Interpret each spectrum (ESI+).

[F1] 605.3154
57.0711 ... 280;
147.1144 ... 123;
213.1657 ... 107;
215.1395 ... 156;
215.1659 ... 100;
223.0509 ... 251 (C11H12O3P+);
225.0709 ... 79;
241.0621 ... 207;
243.1758 ... 86;
271.2068 ... 287;
279.1125 ... 999 (C15H20O3P+);
297.1177 ... 191;
335.1747 ... 480;
335.2495 ... 72;
343.0878 ... 120;
399.1508 ... 90;
493.1877 ... 82 (C25H35O6P2+);
605.3159 ... 702 (C33H51O6P2+ (precursor))
[M+H]+ of C33H50O6P2; best candidate, uncertain: Bis (2,4-di-tert-butylphenyl) pentaerythritol diphosphite, CC(C)(C)c1ccc(OP2OCC3(CO2)COP(Oc2ccc(C(C)(C)C)cc2C(C)(C)C)OC3)c(C(C)(C)C)c1. Class: Benzene and substituted derivatives. This scan alone may not settle the call. (p = 0.56). Retention time: 5.2 min.
Ranked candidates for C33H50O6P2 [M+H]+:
Bis (2,4-di-tert-butylphenyl) pentaerythritol diphosphite, CC(C)(C)c1ccc(OP2OCC3(CO2)COP(Oc2ccc(C(C)(C)C)cc2C(C)(C)C)OC3)c(C(C)(C)C)c1 (56%)
CC(C)(C)c1ccc(C(C)(C)C)c(OP2OCC3(CO2)COP(Oc2cc(C(C)(C)C)ccc2C(C)(C)C)OC3)c1 (4%)
CC(C)(C)c1cccc(C(C)(C)C)c1OP1OCC2(CO1)COP(Oc1c(C(C)(C)C)cccc1C(C)(C)C)OC2 (3%)
other (37%)

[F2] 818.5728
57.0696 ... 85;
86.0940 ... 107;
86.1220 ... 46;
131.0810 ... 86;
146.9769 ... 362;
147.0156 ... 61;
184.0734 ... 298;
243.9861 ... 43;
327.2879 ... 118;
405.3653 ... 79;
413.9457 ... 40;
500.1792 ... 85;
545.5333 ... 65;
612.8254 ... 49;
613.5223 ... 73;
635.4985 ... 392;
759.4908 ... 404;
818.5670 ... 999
No confident formula. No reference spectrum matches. Retention time: 5.3 min.

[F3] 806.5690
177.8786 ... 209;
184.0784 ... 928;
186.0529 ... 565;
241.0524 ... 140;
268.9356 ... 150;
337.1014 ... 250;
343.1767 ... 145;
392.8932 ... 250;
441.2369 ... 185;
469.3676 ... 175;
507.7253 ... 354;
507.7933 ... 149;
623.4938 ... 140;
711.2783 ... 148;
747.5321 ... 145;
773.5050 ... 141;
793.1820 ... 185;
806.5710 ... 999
Ion formula probably C46H81NO8P+. Retention time: 5.4 min.

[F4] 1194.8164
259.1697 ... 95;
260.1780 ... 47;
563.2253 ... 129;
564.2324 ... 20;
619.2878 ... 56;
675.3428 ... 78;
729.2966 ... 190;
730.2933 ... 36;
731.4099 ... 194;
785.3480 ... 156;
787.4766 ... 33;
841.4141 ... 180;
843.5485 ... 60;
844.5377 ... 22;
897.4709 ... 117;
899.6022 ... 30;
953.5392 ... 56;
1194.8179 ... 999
Ion formula probably C73H112NO12+. Retention time: 5.4 min.

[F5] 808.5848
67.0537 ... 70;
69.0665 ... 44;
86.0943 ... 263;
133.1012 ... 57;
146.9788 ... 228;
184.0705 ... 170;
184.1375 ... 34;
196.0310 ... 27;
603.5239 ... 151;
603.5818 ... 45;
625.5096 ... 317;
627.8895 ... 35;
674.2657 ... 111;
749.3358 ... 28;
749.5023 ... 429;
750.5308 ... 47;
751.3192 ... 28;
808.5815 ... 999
Ion formula probably C44H84NNaO8P+. Retention time: 5.7 min.

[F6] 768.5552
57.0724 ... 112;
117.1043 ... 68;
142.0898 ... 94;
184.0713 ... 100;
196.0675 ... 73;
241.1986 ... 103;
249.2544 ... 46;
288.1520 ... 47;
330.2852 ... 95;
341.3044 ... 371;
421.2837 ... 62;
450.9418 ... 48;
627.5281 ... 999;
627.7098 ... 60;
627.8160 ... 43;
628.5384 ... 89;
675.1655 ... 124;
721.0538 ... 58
Ion formula C43H79NO8P+; adduct and structure open. Retention time: 5.7 min.

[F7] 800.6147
56.0497 ... 77 (C3H6N+);
121.0647 ... 47 (C8H9O+);
138.0971 ... 120;
139.0838 ... 44;
171.8929 ... 48;
184.0734 ... 999 (C5H15NO4P+);
184.1489 ... 51;
197.0784 ... 72;
402.7025 ... 91;
483.1493 ... 109;
483.2122 ... 57;
597.4207 ... 43
Ion formula probably C45H87NO8P+. This scan alone may not settle the call. (p = 0.70). Retention time: 5.9 min.

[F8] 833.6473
89.0620 ... 133;
142.0959 ... 121;
199.2191 ... 72;
251.0622 ... 75;
260.8401 ... 80;
370.9719 ... 81;
414.8117 ... 75;
636.1363 ... 77;
650.5755 ... 268;
650.6298 ... 132;
653.2431 ... 80;
764.7034 ... 311;
773.4874 ... 100;
774.5724 ... 830 (C44H82NNaO6P+ loss of C3H9N);
778.5988 ... 93;
797.7112 ... 92;
808.0374 ... 103;
833.6497 ... 999 (C47H91N2NaO6P+ (precursor))
Ion formula probably C47H91N2NaO6P+. This scan alone may not settle the call. (p = 0.73). Retention time: 6.2 min.

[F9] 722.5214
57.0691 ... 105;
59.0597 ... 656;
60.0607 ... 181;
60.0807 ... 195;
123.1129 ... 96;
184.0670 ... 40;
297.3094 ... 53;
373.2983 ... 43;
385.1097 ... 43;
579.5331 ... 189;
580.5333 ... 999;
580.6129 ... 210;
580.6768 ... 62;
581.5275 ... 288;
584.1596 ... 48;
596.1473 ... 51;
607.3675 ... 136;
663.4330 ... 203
No confident formula. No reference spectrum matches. Retention time: 6.3 min.

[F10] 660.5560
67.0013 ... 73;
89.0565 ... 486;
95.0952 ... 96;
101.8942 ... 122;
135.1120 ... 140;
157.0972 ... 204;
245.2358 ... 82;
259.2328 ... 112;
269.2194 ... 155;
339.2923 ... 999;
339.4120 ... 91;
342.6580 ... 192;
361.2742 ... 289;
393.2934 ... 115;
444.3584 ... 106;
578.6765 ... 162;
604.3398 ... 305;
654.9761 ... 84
Ion formula probably C41H74NO5+. Much of the strong signal is not assigned to this ion. Retention time: 6.3 min.

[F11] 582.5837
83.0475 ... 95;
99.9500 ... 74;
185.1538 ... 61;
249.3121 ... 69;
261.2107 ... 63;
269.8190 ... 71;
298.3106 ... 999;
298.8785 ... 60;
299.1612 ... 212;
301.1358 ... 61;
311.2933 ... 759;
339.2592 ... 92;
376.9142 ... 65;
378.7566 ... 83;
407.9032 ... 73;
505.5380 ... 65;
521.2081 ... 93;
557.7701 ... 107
Formula candidates: C37H76NO3+, score 0.26. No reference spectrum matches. Retention time: 6.5 min.

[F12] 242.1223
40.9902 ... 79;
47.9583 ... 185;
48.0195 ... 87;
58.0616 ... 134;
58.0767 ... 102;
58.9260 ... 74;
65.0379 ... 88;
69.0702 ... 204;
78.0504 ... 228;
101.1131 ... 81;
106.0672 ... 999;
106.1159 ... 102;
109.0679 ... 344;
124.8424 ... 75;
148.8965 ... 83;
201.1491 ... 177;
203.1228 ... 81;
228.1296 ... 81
No confident formula. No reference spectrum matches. Retention time: 6.6 min.

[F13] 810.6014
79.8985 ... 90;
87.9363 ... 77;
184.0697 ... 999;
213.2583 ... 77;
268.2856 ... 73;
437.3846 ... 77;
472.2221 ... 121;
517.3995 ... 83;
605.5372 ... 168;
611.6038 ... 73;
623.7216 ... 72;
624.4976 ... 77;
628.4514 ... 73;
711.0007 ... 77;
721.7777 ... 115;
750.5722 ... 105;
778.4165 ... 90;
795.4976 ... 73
Ion formula C46H85NO8P+; adduct and structure open. Retention time: 6.9 min.

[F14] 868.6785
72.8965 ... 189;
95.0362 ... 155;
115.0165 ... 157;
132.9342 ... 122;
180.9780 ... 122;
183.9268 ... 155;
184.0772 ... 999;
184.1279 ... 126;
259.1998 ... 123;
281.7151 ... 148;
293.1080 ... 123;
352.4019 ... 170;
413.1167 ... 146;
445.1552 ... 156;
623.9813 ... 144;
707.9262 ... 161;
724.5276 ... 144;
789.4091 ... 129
Ion formula probably C50H95NO8P+. Much of the strong signal is not assigned to this ion. Retention time: 7.0 min.

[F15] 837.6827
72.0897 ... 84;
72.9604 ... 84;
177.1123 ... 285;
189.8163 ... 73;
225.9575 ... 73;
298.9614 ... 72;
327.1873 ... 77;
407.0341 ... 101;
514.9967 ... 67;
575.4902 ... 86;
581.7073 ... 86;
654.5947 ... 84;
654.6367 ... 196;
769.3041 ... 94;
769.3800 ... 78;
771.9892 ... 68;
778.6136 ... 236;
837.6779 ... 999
Ion formula C47H95N2NaO6P+; adduct and structure open. This scan alone may not settle the call. Retention time: 7.6 min.

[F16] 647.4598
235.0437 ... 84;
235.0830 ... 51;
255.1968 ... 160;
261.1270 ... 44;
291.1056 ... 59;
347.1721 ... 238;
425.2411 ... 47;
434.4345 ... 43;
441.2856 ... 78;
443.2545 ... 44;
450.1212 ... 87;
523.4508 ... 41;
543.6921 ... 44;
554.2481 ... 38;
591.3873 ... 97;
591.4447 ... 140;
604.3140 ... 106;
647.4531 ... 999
Ion formula probably C42H64O3P+. This scan alone may not settle the call. Retention time: 7.8 min.

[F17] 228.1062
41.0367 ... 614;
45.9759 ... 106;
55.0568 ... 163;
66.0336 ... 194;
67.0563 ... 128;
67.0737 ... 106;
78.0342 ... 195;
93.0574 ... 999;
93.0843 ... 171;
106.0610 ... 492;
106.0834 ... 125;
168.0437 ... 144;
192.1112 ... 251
Ion formula probably C11H18NO2S+. This spectrum alone may not be enough to confirm it. Much of the strong signal is not assigned to this ion. Retention time: 7.9 min.

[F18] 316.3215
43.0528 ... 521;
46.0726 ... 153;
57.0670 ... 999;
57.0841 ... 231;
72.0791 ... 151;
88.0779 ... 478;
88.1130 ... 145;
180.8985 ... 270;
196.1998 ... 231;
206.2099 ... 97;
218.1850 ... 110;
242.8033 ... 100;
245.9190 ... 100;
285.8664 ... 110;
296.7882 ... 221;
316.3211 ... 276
Ion formula probably C19H42NO2+. Much of the strong signal is not assigned to this ion. Retention time: 8.0 min.

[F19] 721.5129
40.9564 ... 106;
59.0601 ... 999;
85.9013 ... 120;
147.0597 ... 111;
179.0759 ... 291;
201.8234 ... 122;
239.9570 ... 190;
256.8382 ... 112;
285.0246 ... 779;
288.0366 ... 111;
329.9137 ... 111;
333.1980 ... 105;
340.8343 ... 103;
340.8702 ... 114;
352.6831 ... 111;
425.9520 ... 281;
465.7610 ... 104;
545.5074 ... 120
No confident formula. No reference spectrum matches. Retention time: 8.1 min.

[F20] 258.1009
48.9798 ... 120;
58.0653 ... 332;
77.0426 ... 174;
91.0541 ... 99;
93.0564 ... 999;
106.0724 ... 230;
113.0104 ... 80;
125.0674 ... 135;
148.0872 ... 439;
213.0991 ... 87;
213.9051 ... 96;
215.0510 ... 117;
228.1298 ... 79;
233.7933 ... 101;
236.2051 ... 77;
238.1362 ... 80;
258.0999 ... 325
No confident formula. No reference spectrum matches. Retention time: 8.2 min.

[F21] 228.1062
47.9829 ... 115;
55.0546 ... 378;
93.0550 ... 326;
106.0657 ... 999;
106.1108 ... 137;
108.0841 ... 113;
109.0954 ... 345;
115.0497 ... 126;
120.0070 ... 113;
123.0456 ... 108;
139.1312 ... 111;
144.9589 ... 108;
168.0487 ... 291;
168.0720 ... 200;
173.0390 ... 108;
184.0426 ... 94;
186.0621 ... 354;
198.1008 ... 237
Ion formula C11H18NO2S+; adduct and structure open. This scan alone may not settle the call. Much of the strong signal is not assigned to this ion. Retention time: 8.4 min.

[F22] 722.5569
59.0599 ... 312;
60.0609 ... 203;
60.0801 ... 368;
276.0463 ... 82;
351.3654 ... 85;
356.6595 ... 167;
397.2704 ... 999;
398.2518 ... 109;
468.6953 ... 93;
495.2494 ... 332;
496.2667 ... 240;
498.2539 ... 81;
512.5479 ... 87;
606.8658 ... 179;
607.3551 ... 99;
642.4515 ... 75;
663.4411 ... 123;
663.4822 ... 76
Ion formula probably C42H76NO8+. Retention time: 8.6 min.

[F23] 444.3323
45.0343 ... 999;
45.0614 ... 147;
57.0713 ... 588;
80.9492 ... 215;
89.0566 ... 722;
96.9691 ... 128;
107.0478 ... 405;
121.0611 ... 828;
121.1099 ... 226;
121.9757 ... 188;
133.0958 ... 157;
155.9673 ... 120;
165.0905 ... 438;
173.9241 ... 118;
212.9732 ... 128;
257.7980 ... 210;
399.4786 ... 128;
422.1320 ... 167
Ion formula probably C24H46NO6+. Much of the strong signal is not assigned to this ion. Retention time: 8.9 min.

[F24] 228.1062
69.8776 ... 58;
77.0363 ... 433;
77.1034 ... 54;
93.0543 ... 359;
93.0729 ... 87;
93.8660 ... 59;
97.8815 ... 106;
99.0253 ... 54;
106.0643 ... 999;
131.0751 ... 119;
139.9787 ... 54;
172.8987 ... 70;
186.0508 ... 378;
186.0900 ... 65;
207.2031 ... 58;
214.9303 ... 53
Ion formula probably C11H18NO2S+. This scan alone may not settle the call. Much of the strong signal is not assigned to this ion. Retention time: 9.0 min.

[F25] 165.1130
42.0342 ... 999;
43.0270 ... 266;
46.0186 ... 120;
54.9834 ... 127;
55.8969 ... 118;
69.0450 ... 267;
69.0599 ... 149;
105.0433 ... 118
Formula candidates: C8H13N4+, score 0.10. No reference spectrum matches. Retention time: 9.2 min.

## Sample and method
Species: Rattus norvegicus
Study design: Rats were fed diets differing in starch type (control amylopectin starch, high-amylose resistant starch, whole grain waxy flour, whole grain high-amylose flour). Plasma metabolites, especially indoles and bile salts that gut microbiota may modify, were profiled by mass spectrometry.
Sample metadata: method: lipidomics CSH MS/MS positive; material: plasma; treatment: whole grain waxy flour control; group: pooled sample per diet group
Study: Metabolomics Workbench ST000343 - GNPS - Modification of metabolites by gut microbiota in response to diet
MassIVE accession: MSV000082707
